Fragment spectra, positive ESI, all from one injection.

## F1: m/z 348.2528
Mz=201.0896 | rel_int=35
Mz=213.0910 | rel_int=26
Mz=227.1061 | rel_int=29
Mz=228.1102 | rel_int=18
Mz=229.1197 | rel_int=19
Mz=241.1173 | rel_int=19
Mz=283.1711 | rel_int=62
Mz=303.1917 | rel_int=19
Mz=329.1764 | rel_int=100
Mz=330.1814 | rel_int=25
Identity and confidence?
Best ion formula, uncertain: C21H34NO3+. Much of the strong signal is not assigned to this ion. It comes off at 5.3 min.

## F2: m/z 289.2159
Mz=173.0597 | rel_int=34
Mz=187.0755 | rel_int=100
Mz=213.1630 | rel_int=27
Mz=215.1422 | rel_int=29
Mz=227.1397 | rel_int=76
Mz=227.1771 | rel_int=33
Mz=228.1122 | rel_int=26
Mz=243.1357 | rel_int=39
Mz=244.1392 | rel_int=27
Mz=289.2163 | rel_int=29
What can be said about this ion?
Best ion formula, uncertain: C19H29O2+. Much of the strong signal is not assigned to this ion. It comes off at 4.6 min.

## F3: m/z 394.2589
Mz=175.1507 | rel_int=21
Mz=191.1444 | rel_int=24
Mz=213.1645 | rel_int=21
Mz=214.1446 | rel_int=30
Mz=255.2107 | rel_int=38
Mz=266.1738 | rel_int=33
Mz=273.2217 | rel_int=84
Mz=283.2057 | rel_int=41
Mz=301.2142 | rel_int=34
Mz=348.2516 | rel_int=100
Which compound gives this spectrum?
C22H36NO5+; most likely C22H35NO5 as [M+H]+. No structure assigned. It comes off at 5.2 min.

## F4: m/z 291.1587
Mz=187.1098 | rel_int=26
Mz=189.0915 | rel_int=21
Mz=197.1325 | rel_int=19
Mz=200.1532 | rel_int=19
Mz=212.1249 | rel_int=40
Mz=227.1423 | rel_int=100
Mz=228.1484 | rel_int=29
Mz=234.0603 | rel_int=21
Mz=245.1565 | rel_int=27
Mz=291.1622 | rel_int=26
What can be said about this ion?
Mass differences fit CH2O2 + H2O to 227.1423. The ion is C17H23O4+. Much of the strong signal is not assigned to this ion. It comes off at 4.2 min.

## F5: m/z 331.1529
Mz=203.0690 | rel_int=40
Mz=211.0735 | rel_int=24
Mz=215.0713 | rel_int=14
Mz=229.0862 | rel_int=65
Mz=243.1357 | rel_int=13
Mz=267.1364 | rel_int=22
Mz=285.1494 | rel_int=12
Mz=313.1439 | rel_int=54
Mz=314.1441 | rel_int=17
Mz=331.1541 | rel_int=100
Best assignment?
Mass differences fit CH2O2 + H2O to 267.1364. The ion is C19H23O5+. A better scan would help confirm this. It comes off at 5.4 min.

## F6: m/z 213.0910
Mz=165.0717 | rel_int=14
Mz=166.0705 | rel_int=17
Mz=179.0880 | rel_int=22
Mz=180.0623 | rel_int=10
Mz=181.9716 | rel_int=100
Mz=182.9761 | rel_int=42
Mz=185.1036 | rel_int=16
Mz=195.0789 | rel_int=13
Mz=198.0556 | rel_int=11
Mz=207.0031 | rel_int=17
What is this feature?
Best ion formula, uncertain: C14H13O2+. May be an in-source fragment. Much of the strong signal is not assigned to this ion. It comes off at 4.5 min.

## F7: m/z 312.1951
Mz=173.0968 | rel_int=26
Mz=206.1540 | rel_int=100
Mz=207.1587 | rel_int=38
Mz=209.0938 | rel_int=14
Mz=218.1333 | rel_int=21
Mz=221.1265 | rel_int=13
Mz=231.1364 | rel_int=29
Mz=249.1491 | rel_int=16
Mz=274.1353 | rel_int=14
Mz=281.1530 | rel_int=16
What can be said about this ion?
Mass differences fit CH5N to 281.1530. C20H26NO2+; most likely C20H25NO2 as [M+H]+. No structure assigned. It comes off at 3.9 min.

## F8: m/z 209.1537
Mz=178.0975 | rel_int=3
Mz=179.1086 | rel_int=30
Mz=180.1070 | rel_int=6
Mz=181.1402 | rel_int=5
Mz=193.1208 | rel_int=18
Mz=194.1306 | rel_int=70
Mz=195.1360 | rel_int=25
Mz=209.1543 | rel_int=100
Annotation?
Best ion formula, uncertain: C13H21O2+. The call may need more than this one scan. It comes off at 5.4 min.

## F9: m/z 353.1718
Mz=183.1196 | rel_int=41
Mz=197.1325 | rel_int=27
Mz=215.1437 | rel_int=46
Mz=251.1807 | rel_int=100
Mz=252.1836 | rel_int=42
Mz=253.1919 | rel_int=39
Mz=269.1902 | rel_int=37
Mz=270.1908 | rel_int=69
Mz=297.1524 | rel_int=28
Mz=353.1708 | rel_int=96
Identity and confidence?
Best ion formula, uncertain: C20H26NaO4+. It comes off at 4.9 min.

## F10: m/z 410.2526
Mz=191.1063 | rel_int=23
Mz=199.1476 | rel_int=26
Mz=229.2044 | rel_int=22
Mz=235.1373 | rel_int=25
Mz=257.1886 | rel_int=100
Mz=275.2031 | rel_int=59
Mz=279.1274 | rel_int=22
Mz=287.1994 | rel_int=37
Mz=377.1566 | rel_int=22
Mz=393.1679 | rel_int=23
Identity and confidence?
Best ion formula, uncertain: C22H36NO6+. It comes off at 4.7 min.

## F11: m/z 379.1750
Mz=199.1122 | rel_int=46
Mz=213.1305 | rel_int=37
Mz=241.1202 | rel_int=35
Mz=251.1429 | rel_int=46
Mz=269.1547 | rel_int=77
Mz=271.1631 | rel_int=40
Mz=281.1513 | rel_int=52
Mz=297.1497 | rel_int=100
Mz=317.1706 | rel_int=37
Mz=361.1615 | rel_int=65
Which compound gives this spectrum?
Mass differences fit C6H12O6 to 199.1122. C20H27O7+; most likely C20H26O7 as [M+H]+. No structure assigned. It comes off at 3.8 min.

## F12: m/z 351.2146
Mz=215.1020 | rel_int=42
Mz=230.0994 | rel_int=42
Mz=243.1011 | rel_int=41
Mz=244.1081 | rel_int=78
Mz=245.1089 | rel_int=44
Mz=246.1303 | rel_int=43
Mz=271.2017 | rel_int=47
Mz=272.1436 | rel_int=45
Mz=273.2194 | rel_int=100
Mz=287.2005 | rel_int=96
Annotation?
Best ion formula, uncertain: C20H31O5+. The call may need more than this one scan. It comes off at 5.8 min.

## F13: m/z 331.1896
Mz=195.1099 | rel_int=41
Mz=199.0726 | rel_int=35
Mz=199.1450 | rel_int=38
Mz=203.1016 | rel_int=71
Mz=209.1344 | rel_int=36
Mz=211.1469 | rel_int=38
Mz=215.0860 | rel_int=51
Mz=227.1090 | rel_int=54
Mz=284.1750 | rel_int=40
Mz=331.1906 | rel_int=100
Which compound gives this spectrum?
C20H27O4+; most likely C20H26O4 as [M+H]+. No structure assigned. Much of the strong signal is not assigned to this ion. It comes off at 4.4 min.

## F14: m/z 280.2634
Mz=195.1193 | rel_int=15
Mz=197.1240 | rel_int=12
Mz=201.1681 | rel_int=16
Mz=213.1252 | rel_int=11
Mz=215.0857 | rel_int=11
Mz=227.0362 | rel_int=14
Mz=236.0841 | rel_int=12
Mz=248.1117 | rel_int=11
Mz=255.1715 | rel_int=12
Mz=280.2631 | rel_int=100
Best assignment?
Best ion formula, uncertain: C18H34NO+. Much of the strong signal is not assigned to this ion. It comes off at 4.3 min.

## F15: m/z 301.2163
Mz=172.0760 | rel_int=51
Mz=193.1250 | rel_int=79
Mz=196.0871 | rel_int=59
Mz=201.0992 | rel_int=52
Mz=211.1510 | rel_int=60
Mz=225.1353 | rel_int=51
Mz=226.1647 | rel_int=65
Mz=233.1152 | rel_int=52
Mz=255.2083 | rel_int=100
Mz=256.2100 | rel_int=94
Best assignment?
Best ion formula, uncertain: C20H29O2+. This ion alone may not settle the call. Much of the strong signal is not assigned to this ion. It comes off at 5.2 min.

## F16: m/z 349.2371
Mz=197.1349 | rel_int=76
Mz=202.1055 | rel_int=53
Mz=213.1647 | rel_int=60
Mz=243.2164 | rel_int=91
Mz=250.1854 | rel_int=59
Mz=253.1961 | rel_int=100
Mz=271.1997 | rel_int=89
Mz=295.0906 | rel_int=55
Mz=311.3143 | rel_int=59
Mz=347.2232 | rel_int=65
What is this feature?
The ion is C21H33O4+. Much of the strong signal is not assigned to this ion. It comes off at 6.4 min.

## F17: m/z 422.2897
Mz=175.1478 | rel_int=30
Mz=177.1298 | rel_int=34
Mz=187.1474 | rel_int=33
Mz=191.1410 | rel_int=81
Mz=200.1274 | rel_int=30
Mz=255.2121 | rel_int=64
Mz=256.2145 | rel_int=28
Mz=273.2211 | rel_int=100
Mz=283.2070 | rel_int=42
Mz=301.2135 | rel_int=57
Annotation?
Peaks explained: 273.2211 C19H29O+, 200.1274 C10H18NO3+, 187.1474 C14H19+, 175.1478 C13H19+. The ion is C24H40NO5+. It comes off at 6.0 min.

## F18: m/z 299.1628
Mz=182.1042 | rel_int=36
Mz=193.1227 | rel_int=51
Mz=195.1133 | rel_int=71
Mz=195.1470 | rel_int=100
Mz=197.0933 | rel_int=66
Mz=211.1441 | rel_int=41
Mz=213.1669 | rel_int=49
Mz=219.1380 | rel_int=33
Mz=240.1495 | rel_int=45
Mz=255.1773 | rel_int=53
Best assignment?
Best ion formula, uncertain: C19H23O3+. A better scan would help confirm this. Much of the strong signal is not assigned to this ion. It comes off at 4.7 min.

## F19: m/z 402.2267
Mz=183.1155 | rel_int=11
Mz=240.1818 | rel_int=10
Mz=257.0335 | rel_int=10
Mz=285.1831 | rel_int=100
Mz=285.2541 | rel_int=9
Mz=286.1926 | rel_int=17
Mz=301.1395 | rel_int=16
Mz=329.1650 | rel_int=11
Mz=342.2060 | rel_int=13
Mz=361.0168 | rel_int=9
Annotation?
Mass differences fit C2H4O2 to 342.2060. Best ion formula, uncertain: C23H32NO5+. It comes off at 5.1 min.

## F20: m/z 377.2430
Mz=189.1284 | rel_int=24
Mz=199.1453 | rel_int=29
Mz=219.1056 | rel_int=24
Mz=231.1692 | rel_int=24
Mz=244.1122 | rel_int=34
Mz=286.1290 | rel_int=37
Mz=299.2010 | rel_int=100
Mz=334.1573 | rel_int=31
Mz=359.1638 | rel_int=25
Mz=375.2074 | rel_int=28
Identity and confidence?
Main product ions: 299.2010 C20H27O2+, 231.1692 C11H23N2O3+. Best ion formula, uncertain: C21H33N2O4+. It comes off at 5.5 min.

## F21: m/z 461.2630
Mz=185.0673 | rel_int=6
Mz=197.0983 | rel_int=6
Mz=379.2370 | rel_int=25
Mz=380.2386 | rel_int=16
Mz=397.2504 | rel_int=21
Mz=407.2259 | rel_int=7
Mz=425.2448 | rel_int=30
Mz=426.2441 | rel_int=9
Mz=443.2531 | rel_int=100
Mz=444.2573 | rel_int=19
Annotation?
Mass differences fit H2O to 443.2531. Best ion formula, uncertain: C25H37N2O6+. A better scan would help confirm this. It comes off at 5.1 min.

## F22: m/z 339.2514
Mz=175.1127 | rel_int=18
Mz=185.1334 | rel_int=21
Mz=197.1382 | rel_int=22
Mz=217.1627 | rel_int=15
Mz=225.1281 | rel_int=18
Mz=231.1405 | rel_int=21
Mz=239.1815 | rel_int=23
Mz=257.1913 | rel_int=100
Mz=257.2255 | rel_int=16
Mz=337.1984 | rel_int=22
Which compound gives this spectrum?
Best ion formula, uncertain: C20H35O4+. A better scan would help confirm this. It comes off at 4.5 min.

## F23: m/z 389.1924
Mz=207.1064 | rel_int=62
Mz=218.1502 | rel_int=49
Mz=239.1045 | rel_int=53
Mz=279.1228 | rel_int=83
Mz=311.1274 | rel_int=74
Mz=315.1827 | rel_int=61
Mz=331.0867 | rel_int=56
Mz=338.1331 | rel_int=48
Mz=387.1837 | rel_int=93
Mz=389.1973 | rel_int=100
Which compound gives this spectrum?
Best ion formula, uncertain: C20H30NaO6+. It comes off at 4.2 min.

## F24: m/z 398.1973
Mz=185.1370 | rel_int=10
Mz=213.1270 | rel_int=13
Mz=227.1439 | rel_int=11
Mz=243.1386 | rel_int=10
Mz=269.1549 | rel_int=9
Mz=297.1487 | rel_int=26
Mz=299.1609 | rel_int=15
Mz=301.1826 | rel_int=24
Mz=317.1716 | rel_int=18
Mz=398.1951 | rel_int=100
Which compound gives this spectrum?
Mass differences fit C5H7NO3 to 269.1549. It comes off at 4.1 min.

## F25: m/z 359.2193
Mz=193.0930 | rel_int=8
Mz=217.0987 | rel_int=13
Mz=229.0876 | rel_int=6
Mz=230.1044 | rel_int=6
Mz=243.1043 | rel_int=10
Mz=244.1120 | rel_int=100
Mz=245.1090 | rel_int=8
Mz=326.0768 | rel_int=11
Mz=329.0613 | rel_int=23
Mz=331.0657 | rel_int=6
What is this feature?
Best ion formula, uncertain: C20H32NaO4+. A better scan would help confirm this. Much of the strong signal is not assigned to this ion. It comes off at 6.0 min.

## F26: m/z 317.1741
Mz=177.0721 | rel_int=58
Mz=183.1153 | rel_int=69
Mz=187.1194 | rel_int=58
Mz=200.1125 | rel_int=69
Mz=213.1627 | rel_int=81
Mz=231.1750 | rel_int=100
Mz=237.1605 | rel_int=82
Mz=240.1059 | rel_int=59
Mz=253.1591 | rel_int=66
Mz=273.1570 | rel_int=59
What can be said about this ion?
Mass differences fit CH2O2 + H2O to 253.1591, C3H2O3 to 231.1750. Best ion formula, uncertain: C19H25O4+. Much of the strong signal is not assigned to this ion. It comes off at 4.4 min.

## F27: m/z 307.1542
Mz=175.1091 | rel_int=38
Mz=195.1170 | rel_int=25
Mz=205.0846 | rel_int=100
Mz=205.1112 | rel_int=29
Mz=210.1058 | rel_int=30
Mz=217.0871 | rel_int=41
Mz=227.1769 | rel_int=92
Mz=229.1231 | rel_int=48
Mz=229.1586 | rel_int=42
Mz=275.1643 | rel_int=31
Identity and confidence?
Peaks explained: 229.1586 C16H21O+, 229.1231 C15H17O2+, 195.1170 C15H15+. Best ion formula, uncertain: C17H23O5+. Much of the strong signal is not assigned to this ion. It comes off at 4.7 min.

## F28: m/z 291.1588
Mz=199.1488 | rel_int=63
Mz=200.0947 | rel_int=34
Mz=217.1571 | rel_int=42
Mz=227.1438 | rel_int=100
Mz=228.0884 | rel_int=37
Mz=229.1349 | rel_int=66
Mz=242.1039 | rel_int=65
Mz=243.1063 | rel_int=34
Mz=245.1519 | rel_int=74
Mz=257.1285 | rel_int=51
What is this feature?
Mass differences fit CH2O2 + H2O to 227.1438. Assigned ions: 227.1438 C16H19O+, 199.1488 C15H19+. The ion is C17H23O4+. Much of the strong signal is not assigned to this ion. It comes off at 4.6 min.

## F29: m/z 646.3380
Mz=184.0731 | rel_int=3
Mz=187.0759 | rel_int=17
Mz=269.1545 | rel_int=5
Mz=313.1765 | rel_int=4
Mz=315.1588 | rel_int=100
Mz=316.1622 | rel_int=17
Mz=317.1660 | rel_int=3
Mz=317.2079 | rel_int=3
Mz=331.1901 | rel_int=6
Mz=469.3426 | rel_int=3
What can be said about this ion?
C38H48NO8+; most likely C19H22O4 as [2M+NH4]+. No structure assigned. This ion alone may not settle the call. It comes off at 5.0 min.

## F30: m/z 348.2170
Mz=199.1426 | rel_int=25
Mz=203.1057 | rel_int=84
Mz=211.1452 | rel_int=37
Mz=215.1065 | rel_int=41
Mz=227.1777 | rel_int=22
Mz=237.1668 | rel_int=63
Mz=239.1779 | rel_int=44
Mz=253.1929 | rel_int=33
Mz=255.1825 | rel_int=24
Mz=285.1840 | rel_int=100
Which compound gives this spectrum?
Assigned ions: 285.1840 C19H25O2+, 215.1065 C14H15O2+, 203.1057 C13H15O2+. The ion is C20H30NO4+. It comes off at 5.5 min.

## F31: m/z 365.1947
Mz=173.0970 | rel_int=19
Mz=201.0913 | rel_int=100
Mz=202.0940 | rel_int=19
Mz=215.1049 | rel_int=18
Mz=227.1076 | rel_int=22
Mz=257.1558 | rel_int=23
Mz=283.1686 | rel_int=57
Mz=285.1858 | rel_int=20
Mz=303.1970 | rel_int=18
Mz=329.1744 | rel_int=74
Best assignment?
Mass differences fit 2 H2O to 329.1744. Fragment formulas: 329.1744 C20H25O4+, 201.0913 C13H13O2+. C20H29O6+; most likely C20H28O6 as [M+H]+. No structure assigned. It comes off at 4.3 min.

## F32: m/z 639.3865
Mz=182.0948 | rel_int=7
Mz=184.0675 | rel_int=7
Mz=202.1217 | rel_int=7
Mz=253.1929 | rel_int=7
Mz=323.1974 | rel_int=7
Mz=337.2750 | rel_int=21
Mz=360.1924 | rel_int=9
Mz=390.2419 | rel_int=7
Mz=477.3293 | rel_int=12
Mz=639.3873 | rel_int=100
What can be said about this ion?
Best ion formula, uncertain: C36H56NaO8+. A better scan would help confirm this. It comes off at 6.1 min.

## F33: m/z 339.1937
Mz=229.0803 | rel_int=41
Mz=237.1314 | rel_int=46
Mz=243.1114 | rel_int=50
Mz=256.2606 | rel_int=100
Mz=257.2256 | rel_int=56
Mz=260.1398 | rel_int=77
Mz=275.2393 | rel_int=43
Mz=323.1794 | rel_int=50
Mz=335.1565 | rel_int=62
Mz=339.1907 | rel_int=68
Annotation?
Best ion formula, uncertain: C20H28NaO3+. This ion alone may not settle the call. Much of the strong signal is not assigned to this ion. It comes off at 6.2 min.

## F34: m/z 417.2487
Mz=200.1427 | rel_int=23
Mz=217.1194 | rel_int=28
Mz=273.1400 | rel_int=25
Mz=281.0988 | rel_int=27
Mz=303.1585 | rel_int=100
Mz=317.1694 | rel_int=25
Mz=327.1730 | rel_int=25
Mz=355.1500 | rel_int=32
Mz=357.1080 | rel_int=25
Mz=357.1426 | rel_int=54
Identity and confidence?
Best ion formula, uncertain: C21H37O8+. This ion alone may not settle the call. Much of the strong signal is not assigned to this ion. It comes off at 3.9 min.

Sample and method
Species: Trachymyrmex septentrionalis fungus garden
Acquired on: maXis
This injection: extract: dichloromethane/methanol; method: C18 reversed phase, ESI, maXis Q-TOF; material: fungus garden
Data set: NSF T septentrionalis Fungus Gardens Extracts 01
